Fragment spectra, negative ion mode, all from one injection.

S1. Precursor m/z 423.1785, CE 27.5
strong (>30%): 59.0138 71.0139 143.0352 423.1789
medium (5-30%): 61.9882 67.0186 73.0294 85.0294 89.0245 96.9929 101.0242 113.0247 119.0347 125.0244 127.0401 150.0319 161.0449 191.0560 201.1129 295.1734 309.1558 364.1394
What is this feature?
Fragments with one fitting formula: 143.0352 C6H7O4-, 127.0401 C6H7O3-, 125.0244 C6H5O3-, 113.0247 C5H5O3-, 101.0242 C4H5O3-, 89.0245 C3H5O3-, 85.0294 C4H5O2-, 73.0294 C3H5O2-, 71.0139 C3H3O2-, 67.0186 C4H3O-, 59.0138 C2H3O2-. Often a marker: 113.0247 (hexuronic acid or hexose fragment), 89.0245 (lactate); isomers are possible. Ranked ion formulas (unconfirmed): C20H27N2O8- (score 0.11, explains 92%). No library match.

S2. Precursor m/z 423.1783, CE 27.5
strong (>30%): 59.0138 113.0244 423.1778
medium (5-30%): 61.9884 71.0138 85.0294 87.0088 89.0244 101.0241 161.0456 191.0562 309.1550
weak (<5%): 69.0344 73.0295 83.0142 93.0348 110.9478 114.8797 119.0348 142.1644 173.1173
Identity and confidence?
Ranked ion formulas (unconfirmed): C18H32O9P- (score 0.81, explains 83%); C20H27N2O8- (score 0.18, explains 87%). The first would be C18H33O9P as [M-H]-. Under C18H32O9P-: fragment formulas: 191.0562 C7H11O6-, 161.0456 C6H9O5-, 119.0348 C4H7O4-, 113.0244 C5H5O3-, 101.0241 C4H5O3-, 93.0348 C6H5O-, 89.0244 C3H5O3-, 87.0088 C3H3O3-, 85.0294 C4H5O2-, 83.0142 C4H3O2-, 73.0295 C3H5O2-, 71.0138 C3H3O2-, 69.0344 C4H5O-, 59.0138 C2H3O2-. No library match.

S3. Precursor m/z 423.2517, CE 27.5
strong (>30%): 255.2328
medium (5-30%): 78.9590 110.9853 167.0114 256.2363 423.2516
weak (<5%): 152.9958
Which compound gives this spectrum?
[M-H]- of C20H41O7P; a weak lead is CCCCCCCCCCCCCCCC(=O)OCC(O)COP(=O)(O)OC or something close to it. Likely class: Glycerophospholipids.
Peak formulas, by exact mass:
78.9590 O3P-
110.9853 CH4O4P-
152.9958 C3H6O5P-
167.0114 C4H8O5P-
255.2328 C16H31O2-
423.2516 C20H40O7P- precursor
Possible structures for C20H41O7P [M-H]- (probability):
CCCCCCCCCCCCCCCC(=O)OCC(O)COP(=O)(O)OC, p=56%
CCCCCCCCCCCCCCCC(=O)OC(CO)COP(=O)(O)OC (in silico), p=4%
(2-methoxy-3-phosphonooxypropyl) hexadecanoate, CCCCCCCCCCCCCCCC(=O)OCC(COP(=O)(O)O)OC, p=4%
none of these, p=36%

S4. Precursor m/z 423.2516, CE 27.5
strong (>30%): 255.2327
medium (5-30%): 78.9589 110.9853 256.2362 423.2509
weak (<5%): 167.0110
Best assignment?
[M-H]- of C20H41O7P; a weak lead is CCCCCCCCCCCCCCCC(=O)OCC(O)COP(=O)(O)OC or something close to it. Likely class: Glycerophospholipids.
Peak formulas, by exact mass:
78.9589 O3P-
110.9853 CH4O4P-
167.0110 C4H8O5P-
255.2327 C16H31O2-
423.2509 C20H40O7P- precursor
Possible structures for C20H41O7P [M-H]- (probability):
CCCCCCCCCCCCCCCC(=O)OCC(O)COP(=O)(O)OC, p=56%
CCCCCCCCCCCCCCCC(=O)OC(CO)COP(=O)(O)OC (in silico), p=4%
(2-methoxy-3-phosphonooxypropyl) hexadecanoate, CCCCCCCCCCCCCCCC(=O)OCC(COP(=O)(O)O)OC, p=4%
none of these, p=36%

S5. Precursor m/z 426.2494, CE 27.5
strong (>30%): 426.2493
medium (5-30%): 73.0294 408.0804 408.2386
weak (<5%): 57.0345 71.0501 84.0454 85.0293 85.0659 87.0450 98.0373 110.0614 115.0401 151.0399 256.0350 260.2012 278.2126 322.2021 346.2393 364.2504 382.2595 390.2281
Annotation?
Ion formula probably C22H36NO7-.
Peak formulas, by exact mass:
57.0345 C3H5O-
71.0501 C4H7O-
73.0294 C3H5O2-
84.0454 C4H6NO-
85.0293 C4H5O2-
85.0659 C5H9O-
87.0450 C4H7O2-
110.0614 C6H8NO-
115.0401 C5H7O3-
151.0399 C8H7O3-
260.2012 C17H26NO-
278.2126 C17H28NO2-
322.2021 C18H28NO4-
346.2393 C21H32NO3- loss of CH4O4
364.2504 C21H34NO4- loss of CH2O3
382.2595 C21H36NO5- loss of CO2
390.2281 C22H32NO5- loss of 2 H2O
408.2386 C22H34NO6- loss of H2O
426.2493 C22H36NO7- precursor

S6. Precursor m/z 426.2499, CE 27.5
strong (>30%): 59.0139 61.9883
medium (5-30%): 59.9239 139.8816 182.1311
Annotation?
Ion formula probably C22H36NO7-.
Peak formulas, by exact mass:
59.0139 C2H3O2-

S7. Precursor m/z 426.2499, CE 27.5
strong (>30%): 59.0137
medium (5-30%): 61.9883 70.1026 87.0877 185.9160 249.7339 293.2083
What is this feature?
Ion formula probably C22H36NO7-.
Peak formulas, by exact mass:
59.0137 C2H3O2-

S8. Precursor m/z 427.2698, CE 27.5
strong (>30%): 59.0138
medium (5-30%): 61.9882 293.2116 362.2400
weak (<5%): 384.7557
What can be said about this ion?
Ion formula probably C23H39O7-.
Peak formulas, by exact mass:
59.0138 C2H3O2-
293.2116 C18H29O3-

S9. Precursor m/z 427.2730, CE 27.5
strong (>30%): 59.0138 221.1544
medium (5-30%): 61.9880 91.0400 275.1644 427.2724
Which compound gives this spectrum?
Fragments with one fitting formula: 91.0400 C3H7O3-, 59.0138 C2H3O2-. Formula: undetermined. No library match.

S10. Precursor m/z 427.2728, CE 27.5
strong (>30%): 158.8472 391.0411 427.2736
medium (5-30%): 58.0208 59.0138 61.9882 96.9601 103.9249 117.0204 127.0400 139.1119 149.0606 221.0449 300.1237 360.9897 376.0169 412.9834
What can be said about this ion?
Fragments with one fitting formula: 127.0400 C6H7O3-, 59.0138 C2H3O2-. Formula: undetermined. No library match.

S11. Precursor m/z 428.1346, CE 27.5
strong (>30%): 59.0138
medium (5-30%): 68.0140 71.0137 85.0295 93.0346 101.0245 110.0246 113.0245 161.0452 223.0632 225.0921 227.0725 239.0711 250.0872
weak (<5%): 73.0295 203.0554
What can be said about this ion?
Ion formula probably C22H22NO8-.
Peak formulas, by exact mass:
59.0138 C2H3O2-
68.0140 C3H2NO-
71.0137 C3H3O2-
73.0295 C3H5O2-
85.0295 C4H5O2-
93.0346 C6H5O-
101.0245 C4H5O3-
110.0246 C5H4NO2-
113.0245 C5H5O3-
161.0452 C6H9O5-
203.0554 C8H11O6-
223.0632 C14H9NO2-•
225.0921 C15H13O2-
239.0711 C15H11O3-
250.0872 C16H12NO2-

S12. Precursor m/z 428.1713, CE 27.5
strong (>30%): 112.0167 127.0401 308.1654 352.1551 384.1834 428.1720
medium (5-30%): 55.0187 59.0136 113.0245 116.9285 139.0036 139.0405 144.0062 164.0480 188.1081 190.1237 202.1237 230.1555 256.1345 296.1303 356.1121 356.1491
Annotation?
Ion formula probably C23H26NO7-.
Peak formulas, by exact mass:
55.0187 C3H3O-
59.0136 C2H3O2-
112.0167 C5H4O3-•
113.0245 C5H5O3-
127.0401 C6H7O3-
139.0405 C7H7O3-
144.0062 C5H4O5-•
164.0480 C9H8O3-•
188.1081 C12H14NO-
190.1237 C12H16NO-
202.1237 C13H16NO-
230.1555 C15H20NO-
256.1345 C16H18NO2-
296.1303 C18H18NO3-
308.1654 C20H22NO2-
352.1551 C21H22NO4- loss of C2H4O3
428.1720 C23H26NO7- precursor

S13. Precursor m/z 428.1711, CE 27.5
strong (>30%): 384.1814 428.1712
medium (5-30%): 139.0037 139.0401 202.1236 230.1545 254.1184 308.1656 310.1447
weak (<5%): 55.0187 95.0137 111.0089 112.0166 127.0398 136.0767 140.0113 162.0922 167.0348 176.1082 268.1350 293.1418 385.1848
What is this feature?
Ion formula probably C23H26NO7-.
Peak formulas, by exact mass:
55.0187 C3H3O-
95.0137 C5H3O2-
111.0089 C5H3O3-
127.0398 C6H7O3-
136.0767 C8H10NO-
139.0401 C7H7O3-
162.0922 C10H12NO-
167.0348 C8H7O4-
176.1082 C11H14NO-
202.1236 C13H16NO-
230.1545 C15H20NO-
254.1184 C16H16NO2-
268.1350 C17H18NO2-
308.1656 C20H22NO2-
310.1447 C19H20NO3-
384.1814 C22H26NO5- loss of CO2
428.1712 C23H26NO7- precursor

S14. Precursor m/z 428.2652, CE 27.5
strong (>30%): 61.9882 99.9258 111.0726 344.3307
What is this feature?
The ion is C22H38NO7-. Some main peaks are unassigned, so the spectrum may be mixed.

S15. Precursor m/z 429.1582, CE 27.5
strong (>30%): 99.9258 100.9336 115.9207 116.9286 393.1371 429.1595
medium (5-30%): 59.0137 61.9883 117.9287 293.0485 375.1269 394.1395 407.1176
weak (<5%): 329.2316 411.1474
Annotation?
Mass differences fit 2 H2O to 393.1371, 3 H2O to 375.1269. Fragments with one fitting formula: 59.0137 C2H3O2-. Formula: undetermined. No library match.

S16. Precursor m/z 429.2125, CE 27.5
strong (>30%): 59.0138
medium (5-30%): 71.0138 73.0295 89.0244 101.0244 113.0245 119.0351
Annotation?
Ion C21H33O9-, likely [M-H]- of C21H34O9; structure open.
Peak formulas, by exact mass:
59.0138 C2H3O2-
71.0138 C3H3O2-
73.0295 C3H5O2-
89.0244 C3H5O3-
101.0244 C4H5O3-
113.0245 C5H5O3-
119.0351 C4H7O4-

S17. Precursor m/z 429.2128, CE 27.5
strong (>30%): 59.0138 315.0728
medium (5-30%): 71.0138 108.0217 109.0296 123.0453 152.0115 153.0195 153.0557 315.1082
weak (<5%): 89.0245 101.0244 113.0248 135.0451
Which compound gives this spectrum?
Ranked ion formulas (unconfirmed): C21H33O9- (score 0.90, explains 98%). The first would be C21H34O9 as [M-H]-. Under C21H33O9-: peaks explained: 315.1082 C14H19O8-, 315.0728 C13H15O9-, 153.0557 C8H9O3-, 153.0195 C7H5O4-, 135.0451 C8H7O2-, 123.0453 C7H7O2-, 113.0248 C5H5O3-, 109.0296 C6H5O2-, 101.0244 C4H5O3-, 89.0245 C3H5O3-, 71.0138 C3H3O2-, 59.0138 C2H3O2-. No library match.

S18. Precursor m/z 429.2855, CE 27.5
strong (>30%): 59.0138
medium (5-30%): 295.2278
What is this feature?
Ion C23H41O7-, likely [M-H]- of C23H42O7; structure open. Likely class: Fatty Acyls.
Peak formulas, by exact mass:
59.0138 C2H3O2-
295.2278 C18H31O3-

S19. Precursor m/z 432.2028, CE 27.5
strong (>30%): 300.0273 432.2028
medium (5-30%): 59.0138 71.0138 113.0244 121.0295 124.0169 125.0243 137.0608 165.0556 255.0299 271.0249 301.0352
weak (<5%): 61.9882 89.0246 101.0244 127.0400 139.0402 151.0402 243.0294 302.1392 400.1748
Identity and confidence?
The ion is C23H30NO7-.
Peak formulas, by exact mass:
59.0138 C2H3O2-
71.0138 C3H3O2-
89.0246 C3H5O3-
101.0244 C4H5O3-
113.0244 C5H5O3-
121.0295 C7H5O2-
124.0169 C6H4O3-•
125.0243 C6H5O3-
127.0400 C6H7O3-
137.0608 C8H9O2-
139.0402 C7H7O3-
151.0402 C8H7O3-
165.0556 C9H9O3-
243.0294 C13H7O5-
302.1392 C17H20NO4-
432.2028 C23H30NO7- precursor

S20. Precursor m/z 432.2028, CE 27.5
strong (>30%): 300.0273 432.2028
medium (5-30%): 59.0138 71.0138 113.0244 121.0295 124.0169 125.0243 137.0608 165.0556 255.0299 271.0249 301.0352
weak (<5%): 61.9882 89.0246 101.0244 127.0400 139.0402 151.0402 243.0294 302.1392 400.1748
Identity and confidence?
The ion is C23H30NO7-.
Peak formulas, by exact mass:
59.0138 C2H3O2-
71.0138 C3H3O2-
89.0246 C3H5O3-
101.0244 C4H5O3-
113.0244 C5H5O3-
121.0295 C7H5O2-
124.0169 C6H4O3-•
125.0243 C6H5O3-
127.0400 C6H7O3-
137.0608 C8H9O2-
139.0402 C7H7O3-
151.0402 C8H7O3-
165.0556 C9H9O3-
243.0294 C13H7O5-
302.1392 C17H20NO4-
432.2028 C23H30NO7- precursor

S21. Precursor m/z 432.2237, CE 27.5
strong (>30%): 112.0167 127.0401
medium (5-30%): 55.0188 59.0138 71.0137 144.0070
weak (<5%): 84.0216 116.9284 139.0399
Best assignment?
Fragments with one fitting formula: 127.0401 C6H7O3-, 71.0137 C3H3O2-, 59.0138 C2H3O2-, 55.0188 C3H3O-. Formula: undetermined. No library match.

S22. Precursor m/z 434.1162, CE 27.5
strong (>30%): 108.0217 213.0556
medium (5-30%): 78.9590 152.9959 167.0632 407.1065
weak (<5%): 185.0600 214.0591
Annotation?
[M-H]- of C25H22ClNO4; a weak lead is CC(C)C(C(=O)OC(C#N)c1cccc(Oc2ccc(O)cc2)c1)c1ccc(Cl)cc1 or something close to it.
Peak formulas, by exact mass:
78.9590 CClO2-
108.0217 C3H7ClNO-
152.9959 C4H6ClO4-
167.0632 C10H12Cl-
185.0600 C12H9O2-
213.0556 C13H9O3-
407.1065 C24H20ClO4- loss of HCN
Possible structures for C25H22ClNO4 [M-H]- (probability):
CC(C)C(C(=O)OC(C#N)c1cccc(Oc2ccc(O)cc2)c1)c1ccc(Cl)cc1, p=40%
CC(C)C(C(=O)OC(C#N)c1cccc(Oc2ccccc2O)c1)c1ccc(Cl)cc1, p=9%
none of these, p=51%

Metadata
Organism listed for the study: Stemona japonica
Mass spectrometer: Q Exactive
Project: Reference metabolome of Stemona japonica, several tissues, redundant spectra removed
